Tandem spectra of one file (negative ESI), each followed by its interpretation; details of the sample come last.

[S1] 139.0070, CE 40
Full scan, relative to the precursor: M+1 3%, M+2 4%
96.9599,100 "HO4S- (loss of C3H6)"
139.0072,46 "C3H7O4S- precursor"
79.9569,6
95.9520,1
What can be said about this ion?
Ion C3H7O4S-, likely [M-H]- of C3H8O4S; structure open. Estimated probability 0.84. Observed at 2.0 min.
Structure candidates for C3H8O4S [M-H]-, most likely first: propan-2-yl hydrogen sulfate, CC(C)OS(=O)(=O)O 24% | propyl hydrogen sulfate, CCCOS(=O)(=O)O 21% | 2-hydroxypropane-1-sulfonic acid, CC(O)CS(=O)(=O)O 5% | not listed 50%

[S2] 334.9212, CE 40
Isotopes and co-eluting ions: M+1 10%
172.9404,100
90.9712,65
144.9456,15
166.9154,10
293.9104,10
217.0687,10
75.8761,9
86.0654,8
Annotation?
Reads as inorganic or metal-containing ion. Estimated probability 0.80. Observed at 2.0 min.

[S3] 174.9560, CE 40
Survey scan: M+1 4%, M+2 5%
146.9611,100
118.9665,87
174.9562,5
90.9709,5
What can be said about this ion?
Reads as calcium adduct ion (CaC3H3O6-). Estimated probability 0.89. Observed at 2.1 min.

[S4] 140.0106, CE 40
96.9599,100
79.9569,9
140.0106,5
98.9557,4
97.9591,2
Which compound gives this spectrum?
Ion C3H7O4S-, likely [M-H]- of C3H8O4S; structure open. The selected precursor is its M+1 isotope peak. Estimated probability 0.74. Observed at 2.1 min.

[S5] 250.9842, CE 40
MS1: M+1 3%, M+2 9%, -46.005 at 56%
139.0074,100 "C3H7O4S-"
96.9599,40 "HO4S-"
88.9879,6 "C2HO4-"
178.9988,3
240.0063,1
Which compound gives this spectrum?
Best ion formula, uncertain: C5H8NaO8S-. Another ion of the same compound would help confirm this. Estimated probability 0.77. Observed at 2.1 min.

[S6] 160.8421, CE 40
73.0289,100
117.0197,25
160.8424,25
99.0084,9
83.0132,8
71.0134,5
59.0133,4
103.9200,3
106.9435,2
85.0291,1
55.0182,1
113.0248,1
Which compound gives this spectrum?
Unknown. The spectrum may be mixed. Observed at 2.1 min.

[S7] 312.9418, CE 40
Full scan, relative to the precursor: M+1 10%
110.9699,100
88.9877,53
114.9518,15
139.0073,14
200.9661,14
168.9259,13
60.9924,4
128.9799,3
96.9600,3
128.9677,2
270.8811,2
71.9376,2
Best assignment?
Reads as inorganic or metal-containing ion. Estimated probability 0.80. Observed at 2.1 min.

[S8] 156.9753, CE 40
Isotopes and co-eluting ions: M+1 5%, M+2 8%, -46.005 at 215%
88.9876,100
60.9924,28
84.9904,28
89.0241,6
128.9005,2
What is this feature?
Reads as magnesium adduct ion (MgC5H2O3Na-). Estimated probability 0.51. Observed at 2.1 min.

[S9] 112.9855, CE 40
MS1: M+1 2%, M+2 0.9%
68.9952,100 "CF3- (loss of CO2)"
112.9859,4 "C2F3O2- precursor"
79.9570,1
Which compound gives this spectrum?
[M-H]- of C2HF3O2, probably Trifluoroacetic acid, O=C(O)C(F)(F)F. Likely class: Carboxylic acids and derivatives. Estimated probability 0.81. Observed at 2.1 min.
Structure candidates for C2HF3O2 [M-H]-, most likely first: Trifluoroacetic acid, O=C(O)C(F)(F)F 81% | not listed 19%

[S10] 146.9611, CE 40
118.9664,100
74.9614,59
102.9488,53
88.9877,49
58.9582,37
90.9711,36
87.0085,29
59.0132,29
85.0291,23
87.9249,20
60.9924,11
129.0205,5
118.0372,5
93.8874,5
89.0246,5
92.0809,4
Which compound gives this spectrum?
Reads as inorganic or metal-containing ion. Estimated probability 0.80. The spectrum may be mixed. Observed at 2.2 min.

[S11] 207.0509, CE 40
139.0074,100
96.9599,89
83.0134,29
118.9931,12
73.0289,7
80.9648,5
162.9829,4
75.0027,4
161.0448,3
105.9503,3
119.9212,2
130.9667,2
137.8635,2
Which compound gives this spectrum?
Composition C7H11O7-; not identified further. Much of the strong signal is not assigned to this ion. The spectrum may be mixed. Observed at 2.2 min.

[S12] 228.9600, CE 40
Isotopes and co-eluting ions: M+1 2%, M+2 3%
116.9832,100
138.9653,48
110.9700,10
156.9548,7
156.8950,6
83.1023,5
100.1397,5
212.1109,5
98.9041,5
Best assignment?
Reads as inorganic or metal-containing ion. Estimated probability 0.80. Observed at 2.2 min.

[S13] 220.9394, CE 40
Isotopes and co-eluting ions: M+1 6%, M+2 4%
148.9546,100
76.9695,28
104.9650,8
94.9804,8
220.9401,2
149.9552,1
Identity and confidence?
Reads as inorganic or metal-containing ion. Estimated probability 0.80. Observed at 2.2 min.

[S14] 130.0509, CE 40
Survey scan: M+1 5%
88.0401,100 "C3H6NO2- (loss of C2H2O)"
130.0512,6 "C5H8NO3- precursor"
What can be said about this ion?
[M-H]- of C5H9NO3, probably N-acetylalanine, CC(=O)NC(C)C(=O)O. Likely class: Carboxylic acids and derivatives. A better scan would help confirm this. Estimated probability 0.73. Observed at 2.2 min.
Structure candidates for C5H9NO3 [M-H]-, most likely first: N-acetylalanine, CC(=O)NC(C)C(=O)O 73% | not listed 27%

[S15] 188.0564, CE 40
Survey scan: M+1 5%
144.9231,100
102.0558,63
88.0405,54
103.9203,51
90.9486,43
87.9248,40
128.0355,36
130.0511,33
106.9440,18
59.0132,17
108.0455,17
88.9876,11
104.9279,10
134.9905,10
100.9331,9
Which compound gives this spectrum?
Composition C7H10NO5-; not identified further. Much of the strong signal is not assigned to this ion. Observed at 2.2 min.

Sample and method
Sample origin: Canis lupus familiaris
MS platform: Thermo Q Exactive Orbitrap
Material: serum
This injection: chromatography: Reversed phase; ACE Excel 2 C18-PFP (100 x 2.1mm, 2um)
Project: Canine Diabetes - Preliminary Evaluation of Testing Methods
